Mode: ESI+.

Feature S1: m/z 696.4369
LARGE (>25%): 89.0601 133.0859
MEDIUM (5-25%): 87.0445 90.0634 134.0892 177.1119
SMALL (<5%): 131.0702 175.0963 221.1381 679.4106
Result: Likely HO-PEG15-OH, OCCOCCOCCOCCOCCOCCOCCOCCOCCOCCOCCOCCOCCOCCOCCO (C30H62O16, [M+NH4]+). Class: Organooxygen compounds. Estimated probability 0.89. Elutes at 158 s.
Fragment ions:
- 87.0445 C4H7O2+
- 89.0601 C4H9O2+ from *CCOCCO
- 131.0702 C6H11O3+
- 177.1119 C8H17O4+ from *CCOCCOCCOCCO
- 679.4106 C30H63O16+ loss of NH3
Ranked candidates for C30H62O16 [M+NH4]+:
- 89% HO-PEG15-OH, OCCOCCOCCOCCOCCOCCOCCOCCOCCOCCOCCOCCOCCOCCOCCO
- 11% none of these

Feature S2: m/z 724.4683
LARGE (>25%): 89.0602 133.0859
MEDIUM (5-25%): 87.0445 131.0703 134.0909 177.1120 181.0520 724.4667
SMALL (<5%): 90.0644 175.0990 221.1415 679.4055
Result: Tentative composition C32H70NO16+. Estimated probability 0.59. Elutes at 160 s.
Fragment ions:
- 87.0445 C4H7O2+
- 89.0602 C4H9O2+
- 131.0703 C6H11O3+
- 177.1120 C8H17O4+
- 724.4667 precursor
Ranked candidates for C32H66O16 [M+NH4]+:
- 11% OCCOCCOCCOCCOCCOCCOCCOCCCCOCCOCCOCCOCCOCCOCCOCCO (in silico)
- 4% CCOCCOCCOCCOCCOCCOCCOCCOCCOCCOCCOCCOCCOCCOCCOCCO
- 85% none of these

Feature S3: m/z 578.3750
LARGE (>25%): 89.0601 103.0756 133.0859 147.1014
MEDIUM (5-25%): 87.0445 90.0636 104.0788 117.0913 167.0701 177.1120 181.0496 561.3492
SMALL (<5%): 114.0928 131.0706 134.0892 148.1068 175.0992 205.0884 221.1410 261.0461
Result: Tentatively COCCOCCOCCOCCOCCOCCOCCOCCOCCOCCOCCOCCO (C25H52O13, [M+NH4]+). Class: Organooxygen compounds. Estimated probability 0.70. Elutes at 161 s.
Fragment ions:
- 87.0445 C4H7O2+
- 89.0601 C4H9O2+
- 103.0756 C5H11O2+
- 117.0913 C6H13O2+
- 131.0706 C6H11O3+
- 147.1014 C7H15O3+
- 167.0701 C9H11O3+
- 177.1120 C8H17O4+
- 181.0496 C9H9O4+
- 561.3492 C25H53O13+ loss of NH3
Ranked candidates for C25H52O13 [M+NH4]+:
- 70% COCCOCCOCCOCCOCCOCCOCCOCCOCCOCCOCCOCCO
- 30% none of these

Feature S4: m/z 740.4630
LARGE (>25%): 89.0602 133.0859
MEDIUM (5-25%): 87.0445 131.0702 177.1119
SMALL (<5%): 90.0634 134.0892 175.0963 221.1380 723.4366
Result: Likely HO-PEG16-OH, OCCOCCOCCOCCOCCOCCOCCOCCOCCOCCOCCOCCOCCOCCOCCOCCO (C32H66O17, [M+NH4]+). Class: Organooxygen compounds. Estimated probability 0.84. Elutes at 162 s.
Fragment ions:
- 87.0445 C4H7O2+
- 89.0602 C4H9O2+ from *CCOCCO
- 131.0702 C6H11O3+
- 177.1119 C8H17O4+ from *CCOCCOCCOCCO
Ranked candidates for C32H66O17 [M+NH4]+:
- 84% HO-PEG16-OH, OCCOCCOCCOCCOCCOCCOCCOCCOCCOCCOCCOCCOCCOCCOCCOCCO
- 16% none of these

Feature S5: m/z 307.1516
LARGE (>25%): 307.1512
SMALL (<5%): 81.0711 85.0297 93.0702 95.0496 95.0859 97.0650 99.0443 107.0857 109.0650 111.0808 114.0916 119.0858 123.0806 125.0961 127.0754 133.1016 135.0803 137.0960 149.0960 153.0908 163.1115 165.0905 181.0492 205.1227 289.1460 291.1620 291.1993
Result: C15H24NaO5+; most likely C15H24O5 as [M+Na]+. No structure assigned. Estimated probability 0.87. Elutes at 164 s.
Fragment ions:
- 93.0702 C7H9+
- 95.0496 C6H7O+
- 95.0859 C7H11+
- 97.0650 C6H9O+
- 99.0443 C5H7O2+
- 107.0857 C8H11+
- 109.0650 C7H9O+
- 111.0808 C7H11O+
- 119.0858 C9H11+
- 123.0806 C8H11O+
- 125.0961 C8H13O+
- 127.0754 C7H11O2+
- 135.0803 C9H11O+
- 137.0960 C9H13O+
- 149.0960 C10H13O+
- 153.0908 C9H13O2+
- 163.1115 C11H15O+
- 165.0905 C10H13O2+
- 181.0492 C9H9O4+
- 205.1227 C13H17O2+
- 307.1512 precursor

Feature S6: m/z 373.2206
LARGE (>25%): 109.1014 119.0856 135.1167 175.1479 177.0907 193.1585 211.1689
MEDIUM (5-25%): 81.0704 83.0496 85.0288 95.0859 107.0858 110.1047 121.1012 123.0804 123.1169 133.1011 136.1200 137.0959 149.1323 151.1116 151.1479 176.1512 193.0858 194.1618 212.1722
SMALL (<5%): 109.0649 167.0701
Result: C19H33O7+; most likely C19H32O7 as [M+H]+. No structure assigned. Class: Fatty Acyls. Estimated probability 0.97. Elutes at 164 s.
Fragment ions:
- 81.0704 C6H9+
- 83.0496 C5H7O+
- 85.0288 C4H5O2+
- 95.0859 C7H11+
- 107.0858 C8H11+
- 109.0649 C7H9O+
- 109.1014 C8H13+
- 119.0856 C9H11+
- 121.1012 C9H13+
- 123.0804 C8H11O+
- 123.1169 C9H15+
- 135.1167 C10H15+
- 137.0959 C9H13O+
- 149.1323 C11H17+
- 151.1116 C10H15O+
- 151.1479 C11H19+
- 167.0701 C9H11O3+
- 175.1479 C13H19+
- 177.0907 C11H13O2+
- 193.0858 C11H13O3+
- 193.1585 C13H21O+
- 211.1689 C13H23O2+
Ranked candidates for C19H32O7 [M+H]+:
- 12% CC1=CC(=O)CC(C)(C)C1CCC(C)OC1OC(CO)C(O)C(O)C1O
- 88% none of these

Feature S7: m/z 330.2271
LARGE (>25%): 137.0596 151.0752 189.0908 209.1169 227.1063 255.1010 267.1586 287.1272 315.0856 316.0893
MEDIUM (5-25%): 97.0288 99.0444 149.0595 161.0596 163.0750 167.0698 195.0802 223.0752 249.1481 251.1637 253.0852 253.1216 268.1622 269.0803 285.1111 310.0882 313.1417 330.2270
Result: C17H32NO5+; most likely C17H28O5 as [M+NH4]+. No structure assigned. Much of the strong signal is not assigned to this ion. Elutes at 164 s.

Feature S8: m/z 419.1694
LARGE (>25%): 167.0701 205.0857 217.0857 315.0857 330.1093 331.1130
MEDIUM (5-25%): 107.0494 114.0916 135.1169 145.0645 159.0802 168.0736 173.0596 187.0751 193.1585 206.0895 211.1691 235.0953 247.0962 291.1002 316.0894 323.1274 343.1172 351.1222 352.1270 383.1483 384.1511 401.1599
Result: [M+H]+ of C22H26O8; probably syringaresinol, COc1cc(C2OCC3C(c4cc(OC)c(O)c(OC)c4)OCC23)cc(OC)c1O or a near isomer. Estimated probability 0.79. Elutes at 166 s.
Fragment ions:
- 107.0494 C7H7O+
- 135.1169 C10H15+
- 145.0645 C10H9O+
- 159.0802 C11H11O+
- 167.0701 C9H11O3+
- 173.0596 C11H9O2+
- 187.0751 C12H11O2+
- 193.1585 C13H21O+
- 205.0857 C12H13O3+
- 217.0857 C13H13O3+
- 247.0962 C14H15O4+
- 315.0857 C17H15O6+
- 323.1274 C20H19O4+ loss of C2H8O4
- 330.1093 C18H18O6+•
- 343.1172 C19H19O6+ loss of C3H8O2
- 351.1222 C21H19O5+ loss of CH8O3
- 383.1483 C22H23O6+ loss of 2 H2O
- 401.1599 C22H25O7+ loss of H2O
Ranked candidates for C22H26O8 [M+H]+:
- 43% syringaresinol, COc1cc(C2OCC3C(c4cc(OC)c(O)c(OC)c4)OCC23)cc(OC)c1O
- 57% none of these

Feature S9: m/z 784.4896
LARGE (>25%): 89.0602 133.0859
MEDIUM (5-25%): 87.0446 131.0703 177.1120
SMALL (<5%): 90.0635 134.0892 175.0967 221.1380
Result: Likely HO-PEG17-OH, OCCOCCOCCOCCOCCOCCOCCOCCOCCOCCOCCOCCOCCOCCOCCOCCOCCO (C34H70O18, [M+NH4]+). Class: Organooxygen compounds. Estimated probability 0.87. Elutes at 166 s.
Fragment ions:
- 87.0446 C4H7O2+
- 89.0602 C4H9O2+ from *CCOCCO
- 131.0703 C6H11O3+
- 177.1120 C8H17O4+ from *CCOCCOCCOCCO
Ranked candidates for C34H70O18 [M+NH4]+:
- 87% HO-PEG17-OH, OCCOCCOCCOCCOCCOCCOCCOCCOCCOCCOCCOCCOCCOCCOCCOCCOCCO
- 13% none of these

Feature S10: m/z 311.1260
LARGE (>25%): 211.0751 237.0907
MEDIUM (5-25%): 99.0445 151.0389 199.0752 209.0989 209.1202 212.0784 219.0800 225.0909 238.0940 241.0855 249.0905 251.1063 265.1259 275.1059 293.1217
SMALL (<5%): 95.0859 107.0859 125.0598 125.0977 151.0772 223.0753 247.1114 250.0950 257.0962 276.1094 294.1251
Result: Tentative composition C19H19O4+. A better scan would help confirm this. Estimated probability 0.56. Elutes at 166 s.
Fragment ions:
- 99.0445 C5H7O2+
- 125.0598 C7H9O2+
- 151.0389 C8H7O3+
- 199.0752 C13H11O2+
- 211.0751 C14H11O2+
- 219.0800 C16H11O+ loss of C3H8O3
- 223.0753 C15H11O2+ loss of C4H8O2
- 225.0909 C15H13O2+ loss of C4H6O2
- 237.0907 C16H13O2+ loss of C3H6O2
- 241.0855 C15H13O3+ loss of C4H6O
- 249.0905 C17H13O2+ loss of C2H6O2
- 251.1063 C17H15O2+ loss of C2H4O2
- 257.0962 C19H13O+ loss of 3 H2O
- 275.1059 C19H15O2+ loss of 2 H2O
Ranked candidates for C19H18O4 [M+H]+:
- 10% O=C1CCc2ccc(O)c(c2)-c2cc(ccc2O)CCC2OC12
- 4% O=C1C=CCCc2ccc(O)c(c2)-c2cc(ccc2O)CC1O
- 86% none of these

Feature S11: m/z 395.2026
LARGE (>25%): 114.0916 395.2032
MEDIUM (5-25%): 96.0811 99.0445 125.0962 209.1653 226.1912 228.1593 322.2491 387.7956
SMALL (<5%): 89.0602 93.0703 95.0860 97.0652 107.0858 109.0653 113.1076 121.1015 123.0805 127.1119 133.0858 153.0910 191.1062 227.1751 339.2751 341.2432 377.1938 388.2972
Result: Tentative composition C19H32NaO7+. A better scan would help confirm this. Much of the strong signal is not assigned to this ion. Elutes at 168 s.

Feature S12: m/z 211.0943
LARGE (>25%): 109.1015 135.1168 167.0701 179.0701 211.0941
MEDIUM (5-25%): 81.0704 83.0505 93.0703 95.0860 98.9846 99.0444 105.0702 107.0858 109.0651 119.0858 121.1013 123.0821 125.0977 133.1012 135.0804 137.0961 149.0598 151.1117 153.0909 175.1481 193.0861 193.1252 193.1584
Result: C9H16NaO4+; most likely C9H16O4 as [M+Na]+. No structure assigned. A better scan would help confirm this. Estimated probability 0.78. Elutes at 169 s.
Fragment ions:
- 81.0704 C6H9+
- 93.0703 C7H9+
- 95.0860 C7H11+
- 99.0444 C5H7O2+
- 105.0702 C8H9+
- 107.0858 C8H11+
- 109.0651 C7H9O+
- 109.1015 C8H13+
- 119.0858 C9H11+ loss of H5NaO4
- 135.0804 C9H11O+ loss of H5NaO3
- 137.0961 C9H13O+ loss of H3NaO3
- 153.0909 C9H13O2+ loss of H3NaO2
- 211.0941 precursor
Ranked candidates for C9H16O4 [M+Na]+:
- 9% Azelaic acid, O=C(O)CCCCCCCC(=O)O
- 3% 4,6-dihydroxy-3,5,7-trimethyloxepan-2-one, CC1OC(=O)C(C)C(O)C(C)C1O
- 88% none of these

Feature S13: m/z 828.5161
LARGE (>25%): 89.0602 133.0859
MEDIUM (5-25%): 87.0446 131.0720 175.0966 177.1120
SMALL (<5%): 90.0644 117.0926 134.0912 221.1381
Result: Likely OCCOCCOCCOCCOCCOCCOCCOCCOCCOCCOCCOCCOCCOCCOCCOCCOCCOCCO (C36H74O19, [M+NH4]+). Class: Organooxygen compounds. Estimated probability 0.70. Elutes at 169 s.
Fragment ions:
- 87.0446 C4H7O2+
- 89.0602 C4H9O2+ from *CCOCCO
- 175.0966 C8H15O4+
- 177.1120 C8H17O4+ from *CCOCCOCCOCCO
Ranked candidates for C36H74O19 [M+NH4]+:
- 70% OCCOCCOCCOCCOCCOCCOCCOCCOCCOCCOCCOCCOCCOCCOCCOCCOCCOCCO
- 30% none of these

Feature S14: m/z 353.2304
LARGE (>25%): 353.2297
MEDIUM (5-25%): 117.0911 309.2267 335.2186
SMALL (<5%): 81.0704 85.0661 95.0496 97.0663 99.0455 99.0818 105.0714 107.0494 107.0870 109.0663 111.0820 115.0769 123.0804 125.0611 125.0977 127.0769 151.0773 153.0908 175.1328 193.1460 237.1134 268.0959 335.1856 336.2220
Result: Small ions: 123.0804 C8H11O+, 117.0911 C6H13O2+, 107.0494 C7H7O+, 95.0496 C6H7O+, 81.0704 C6H9+. Formula: undetermined. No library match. Elutes at 171 s.

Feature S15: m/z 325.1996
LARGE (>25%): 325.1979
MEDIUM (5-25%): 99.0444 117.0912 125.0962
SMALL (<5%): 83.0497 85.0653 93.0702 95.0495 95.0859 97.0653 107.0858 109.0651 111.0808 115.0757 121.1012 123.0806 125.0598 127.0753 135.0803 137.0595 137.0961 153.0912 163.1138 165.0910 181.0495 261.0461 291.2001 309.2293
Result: Small ions: 137.0961 C9H13O+, 135.0803 C9H11O+, 127.0753 C7H11O2+, 125.0962 C8H13O+, 125.0598 C7H9O2+, 123.0806 C8H11O+, 121.1012 C9H13+, 117.0912 C6H13O2+, 115.0757 C6H11O2+, 111.0808 C7H11O+, 109.0651 C7H9O+, 107.0858 C8H11+, 99.0444 C5H7O2+, 97.0653 C6H9O+, 95.0859 C7H11+, 95.0495 C6H7O+, 93.0702 C7H9+, 85.0653 C5H9O+, 83.0497 C5H7O+. Formula candidates: C18H29O5+ (score 0.26, explains 81%). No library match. Elutes at 172 s.

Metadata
Listed for the study as a whole: Homo sapiens, environmental samples
Mass spectrometer: Orbitrap (Q-Exactive)
Preparation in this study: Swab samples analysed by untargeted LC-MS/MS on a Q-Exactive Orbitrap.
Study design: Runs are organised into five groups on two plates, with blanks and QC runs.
This injection: material: swab
Accession: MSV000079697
